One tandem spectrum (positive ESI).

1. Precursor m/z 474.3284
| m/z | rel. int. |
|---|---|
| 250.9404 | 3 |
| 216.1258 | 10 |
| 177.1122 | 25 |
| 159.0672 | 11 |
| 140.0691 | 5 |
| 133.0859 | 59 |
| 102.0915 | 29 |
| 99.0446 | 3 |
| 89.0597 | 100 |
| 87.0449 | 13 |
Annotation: Ion formula C21H48NO10+; adduct and structure open. Class: Organooxygen compounds. A better scan would help confirm this. Estimated probability 0.93. Elutes at 2.7 min.
Assigned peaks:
- 87.0449: C4H7O2+
- 89.0597: C4H9O2+
- 133.0859: C6H13O3+
- 159.0672: C10H9NO+•
- 177.1122: C8H17O4+

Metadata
Sample origin: Zea mays with Bacillus subtilis
Mass spectrometer: Q-Exactive
Preparation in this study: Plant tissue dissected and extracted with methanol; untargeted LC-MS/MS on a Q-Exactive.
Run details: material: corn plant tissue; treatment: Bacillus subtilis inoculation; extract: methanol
Project: Corn-Bacillus Interaction V
